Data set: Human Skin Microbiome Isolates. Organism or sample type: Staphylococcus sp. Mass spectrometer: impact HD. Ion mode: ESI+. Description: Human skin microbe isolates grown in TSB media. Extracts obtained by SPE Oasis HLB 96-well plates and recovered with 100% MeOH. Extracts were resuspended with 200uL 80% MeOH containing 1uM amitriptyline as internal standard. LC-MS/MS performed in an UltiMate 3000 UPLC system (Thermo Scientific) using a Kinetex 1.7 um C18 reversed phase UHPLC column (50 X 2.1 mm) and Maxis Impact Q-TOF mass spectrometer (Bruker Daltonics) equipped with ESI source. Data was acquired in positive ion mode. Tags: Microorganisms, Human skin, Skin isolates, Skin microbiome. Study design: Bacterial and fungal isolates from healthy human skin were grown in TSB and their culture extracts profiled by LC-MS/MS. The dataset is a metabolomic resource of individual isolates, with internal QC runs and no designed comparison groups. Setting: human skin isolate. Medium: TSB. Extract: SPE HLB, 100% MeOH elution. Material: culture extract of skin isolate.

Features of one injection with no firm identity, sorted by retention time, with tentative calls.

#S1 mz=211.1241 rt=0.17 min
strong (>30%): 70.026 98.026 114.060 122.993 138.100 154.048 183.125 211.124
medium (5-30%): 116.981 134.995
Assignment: Unknown.

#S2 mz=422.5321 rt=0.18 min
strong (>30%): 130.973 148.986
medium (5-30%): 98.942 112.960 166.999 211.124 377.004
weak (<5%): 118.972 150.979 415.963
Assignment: Reads as inorganic or metal-containing ion.

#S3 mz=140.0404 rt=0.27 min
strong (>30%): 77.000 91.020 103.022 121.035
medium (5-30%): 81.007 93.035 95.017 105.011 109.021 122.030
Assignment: Neutral losses: H2O to 122.030.

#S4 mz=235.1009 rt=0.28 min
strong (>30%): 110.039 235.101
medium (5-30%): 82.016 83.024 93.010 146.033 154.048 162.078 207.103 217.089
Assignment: No annotation.

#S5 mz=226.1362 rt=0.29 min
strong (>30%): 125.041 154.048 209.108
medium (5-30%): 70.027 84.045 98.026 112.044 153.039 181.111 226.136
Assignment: Ion C14H16N3+, likely [M+H]+ of C14H15N3; structure open. Some main peaks are unassigned, so the spectrum may be mixed.

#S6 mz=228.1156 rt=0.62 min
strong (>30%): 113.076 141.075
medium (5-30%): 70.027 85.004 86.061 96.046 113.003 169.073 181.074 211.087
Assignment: Fragments with one fitting formula: 86.061 C4H8NO+.

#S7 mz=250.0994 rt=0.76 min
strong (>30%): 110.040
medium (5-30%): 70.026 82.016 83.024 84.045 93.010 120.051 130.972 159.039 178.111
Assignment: Fragments with one fitting formula: 84.045 C4H6NO+, 83.024 C3H3N2O+.

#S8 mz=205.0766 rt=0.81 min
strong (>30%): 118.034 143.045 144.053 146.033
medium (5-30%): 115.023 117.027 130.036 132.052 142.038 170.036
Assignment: No annotation.
